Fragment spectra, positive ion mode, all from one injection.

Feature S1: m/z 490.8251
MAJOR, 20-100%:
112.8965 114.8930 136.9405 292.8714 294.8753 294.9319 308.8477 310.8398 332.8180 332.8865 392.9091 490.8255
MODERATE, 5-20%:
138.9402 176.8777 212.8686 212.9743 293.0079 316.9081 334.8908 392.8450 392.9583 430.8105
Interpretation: Reads as inorganic or metal-containing ion. Eluted at 0.4 min.

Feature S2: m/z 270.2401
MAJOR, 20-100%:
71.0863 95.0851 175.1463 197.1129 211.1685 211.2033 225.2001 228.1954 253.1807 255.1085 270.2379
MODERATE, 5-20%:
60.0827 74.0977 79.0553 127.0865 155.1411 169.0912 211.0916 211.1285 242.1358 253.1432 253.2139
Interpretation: Neutral losses: NH3 to 253.2139, C3H9N to 211.1685. Eluted at 0.6 min.

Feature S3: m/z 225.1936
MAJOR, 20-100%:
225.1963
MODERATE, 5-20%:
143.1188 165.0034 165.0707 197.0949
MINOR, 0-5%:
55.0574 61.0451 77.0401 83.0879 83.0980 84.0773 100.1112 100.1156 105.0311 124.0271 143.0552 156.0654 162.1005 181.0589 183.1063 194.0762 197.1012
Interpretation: Small ions: 100.1112 C6H14N+. Eluted at 0.7 min.

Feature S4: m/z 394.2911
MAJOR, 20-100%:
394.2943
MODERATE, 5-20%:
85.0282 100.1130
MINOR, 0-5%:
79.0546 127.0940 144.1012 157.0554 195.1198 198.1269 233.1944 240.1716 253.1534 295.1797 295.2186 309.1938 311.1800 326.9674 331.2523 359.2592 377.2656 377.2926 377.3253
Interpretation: Neutral losses: NH3 to 377.2656. Small ions: 100.1130 C6H14N+, 85.0282 C4H5O2+, 79.0546 C6H7+. Eluted at 0.8 min.

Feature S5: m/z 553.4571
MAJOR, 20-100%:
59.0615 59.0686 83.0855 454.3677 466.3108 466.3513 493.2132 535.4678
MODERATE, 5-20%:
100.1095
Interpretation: Small ions: 83.0855 C6H11+, 59.0615 C2H7N2+. Eluted at 2.8 min.

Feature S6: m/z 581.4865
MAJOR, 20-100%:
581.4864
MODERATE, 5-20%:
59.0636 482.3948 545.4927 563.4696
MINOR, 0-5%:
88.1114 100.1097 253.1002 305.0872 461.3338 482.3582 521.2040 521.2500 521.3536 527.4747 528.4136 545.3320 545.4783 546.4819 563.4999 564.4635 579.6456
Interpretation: Neutral losses: NH3 to 564.4635. Small ions: 88.1114 C5H14N+. Eluted at 2.9 min.

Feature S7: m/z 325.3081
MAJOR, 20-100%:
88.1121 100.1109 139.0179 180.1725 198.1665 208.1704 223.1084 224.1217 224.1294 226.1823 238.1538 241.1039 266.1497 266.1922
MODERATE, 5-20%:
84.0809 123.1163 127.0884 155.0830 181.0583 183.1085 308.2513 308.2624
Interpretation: Small ions: 123.1163 C9H15+, 88.1121 C5H14N+, 84.0809 C5H10N+. Eluted at 3.0 min.

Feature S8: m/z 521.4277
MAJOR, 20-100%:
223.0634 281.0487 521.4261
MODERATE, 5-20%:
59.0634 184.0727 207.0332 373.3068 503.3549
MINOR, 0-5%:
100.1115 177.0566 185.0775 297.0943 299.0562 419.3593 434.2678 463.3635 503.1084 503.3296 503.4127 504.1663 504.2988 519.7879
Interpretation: Small ions: 100.1115 C6H14N+. Eluted at 4.3 min.

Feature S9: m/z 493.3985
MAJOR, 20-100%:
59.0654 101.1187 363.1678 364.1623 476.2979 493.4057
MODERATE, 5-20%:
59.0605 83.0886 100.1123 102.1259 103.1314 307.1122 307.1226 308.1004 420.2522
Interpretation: Small ions: 100.1123 C6H14N+, 59.0605 C2H7N2+. Eluted at 4.5 min.

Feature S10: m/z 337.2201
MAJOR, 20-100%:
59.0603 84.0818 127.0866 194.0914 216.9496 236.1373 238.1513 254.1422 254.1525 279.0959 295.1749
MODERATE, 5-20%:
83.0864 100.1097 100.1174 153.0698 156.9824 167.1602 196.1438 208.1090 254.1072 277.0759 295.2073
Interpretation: Neutral losses: C3H6 to 295.1749. Small ions: 84.0818 C5H10N+, 83.0864 C6H11+, 59.0603 C2H7N2+. Commonly read as 84.0818 (lysine or pipecolate immonium), though other structures fit. Eluted at 4.8 min.

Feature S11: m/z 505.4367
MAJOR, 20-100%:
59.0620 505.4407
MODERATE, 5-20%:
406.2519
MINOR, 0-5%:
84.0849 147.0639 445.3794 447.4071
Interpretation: Tentative composition C31H57N2O3+. This ion alone may not settle the call. Eluted at 5.4 min.

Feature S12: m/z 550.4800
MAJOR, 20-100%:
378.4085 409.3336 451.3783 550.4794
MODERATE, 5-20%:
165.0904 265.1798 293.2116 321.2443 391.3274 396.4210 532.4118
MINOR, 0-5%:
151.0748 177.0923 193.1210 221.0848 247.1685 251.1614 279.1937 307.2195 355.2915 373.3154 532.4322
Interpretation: Tentative formulas, best first: C34H64NO4+ 0.63. Assuming C34H64NO4+: peaks explained: 451.3783 C28H51O4+, 409.3336 C25H45O4+, 396.4210 C26H54NO+, 378.4085 C26H52N+, 321.2443 C20H33O3+, 293.2116 C18H29O3+, 265.1798 C16H25O3+, 165.0904 C10H13O2+, 151.0748 C9H11O2+. Eluted at 5.5 min.

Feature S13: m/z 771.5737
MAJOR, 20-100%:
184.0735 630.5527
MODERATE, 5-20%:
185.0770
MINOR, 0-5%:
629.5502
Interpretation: Ion formula C43H81NO8P+; adduct and structure open. Likely class: Glycerophospholipids. The selected precursor is its M+1 isotope peak. Eluted at 7.2 min.

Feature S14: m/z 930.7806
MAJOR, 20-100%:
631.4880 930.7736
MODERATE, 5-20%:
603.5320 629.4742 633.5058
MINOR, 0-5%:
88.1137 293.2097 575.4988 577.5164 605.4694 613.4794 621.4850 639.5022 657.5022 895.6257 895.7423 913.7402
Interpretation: Ion formula C57H104NO8+; adduct and structure open. Eluted at 9.0 min.

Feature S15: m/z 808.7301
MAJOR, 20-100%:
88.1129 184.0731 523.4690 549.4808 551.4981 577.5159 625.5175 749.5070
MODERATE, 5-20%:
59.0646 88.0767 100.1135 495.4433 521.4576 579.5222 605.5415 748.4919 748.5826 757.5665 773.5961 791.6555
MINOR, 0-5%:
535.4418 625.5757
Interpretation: Small ions: 88.1129 C5H14N+, 88.0767 C4H10NO+. Eluted at 9.5 min.

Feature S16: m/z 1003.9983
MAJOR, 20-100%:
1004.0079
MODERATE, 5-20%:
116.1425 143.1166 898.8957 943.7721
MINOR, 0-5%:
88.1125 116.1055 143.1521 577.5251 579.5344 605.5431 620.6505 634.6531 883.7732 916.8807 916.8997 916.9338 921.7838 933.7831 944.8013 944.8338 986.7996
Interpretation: Small ions: 116.1425 C7H18N+, 88.1125 C5H14N+. Eluted at 10.7 min.

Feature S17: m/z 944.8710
MAJOR, 20-100%:
575.5037 [C37H67O4+] 603.5336 [C39H71O4+] 645.5798 [C42H77O4+] 647.5884 [C41H77NO4+•] 671.5942 [C44H79O4+]
MODERATE, 5-20%:
577.5159 [C37H69O4+] 643.5647 [C42H75O4+] 649.5942 673.6154 [C44H81O4+] 927.8140
MINOR, 0-5%:
88.1137 369.3558 604.5406 605.5330 644.5776
Interpretation: Tentative composition C60H114NO6+. Eluted at 11.0 min.

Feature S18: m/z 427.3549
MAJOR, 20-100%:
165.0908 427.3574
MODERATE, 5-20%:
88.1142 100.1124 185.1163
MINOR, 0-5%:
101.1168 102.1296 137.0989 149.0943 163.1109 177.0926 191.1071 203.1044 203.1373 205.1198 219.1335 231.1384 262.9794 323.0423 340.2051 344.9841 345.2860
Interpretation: C29H47O2+; most likely C29H46O2 as [M+H]+. No structure assigned. Eluted at 11.7 min.

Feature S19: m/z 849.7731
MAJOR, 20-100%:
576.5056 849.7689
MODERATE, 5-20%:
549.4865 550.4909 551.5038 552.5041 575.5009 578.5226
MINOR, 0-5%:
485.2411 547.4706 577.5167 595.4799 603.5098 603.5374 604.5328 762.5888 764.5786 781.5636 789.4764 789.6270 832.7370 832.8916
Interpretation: Tentative composition C53H102NO6+. The selected precursor is its M+1 isotope peak. Eluted at 11.9 min.

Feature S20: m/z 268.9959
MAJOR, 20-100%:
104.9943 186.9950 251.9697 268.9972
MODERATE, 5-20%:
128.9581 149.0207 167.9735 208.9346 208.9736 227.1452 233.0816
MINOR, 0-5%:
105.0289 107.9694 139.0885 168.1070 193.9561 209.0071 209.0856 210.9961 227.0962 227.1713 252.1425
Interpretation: Neutral losses: NH3 to 251.9697. Tentative formulas, best first: C8H8Cl2N4NaO+ 0.17. Eluted at 12.5 min.

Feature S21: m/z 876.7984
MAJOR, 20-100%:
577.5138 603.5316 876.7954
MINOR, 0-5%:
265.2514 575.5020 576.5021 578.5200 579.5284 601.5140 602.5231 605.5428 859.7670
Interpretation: Tentative composition C55H106NO6+. This spectrum alone may not be enough to confirm it. Eluted at 12.8 min.

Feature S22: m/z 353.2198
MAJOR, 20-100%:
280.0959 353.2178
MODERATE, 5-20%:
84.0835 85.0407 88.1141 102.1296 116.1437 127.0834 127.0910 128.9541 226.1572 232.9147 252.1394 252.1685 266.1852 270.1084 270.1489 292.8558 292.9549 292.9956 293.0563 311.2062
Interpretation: Small ions: 116.1437 C7H18N+, 85.0407 C3H5N2O+. Eluted at 15.8 min.

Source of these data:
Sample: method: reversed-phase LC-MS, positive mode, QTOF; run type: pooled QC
Study: Metabolomics Workbench ST000763 - GNPS - Untargeted metabolomics and lipidomics of scleroderma PAH discovery cohort
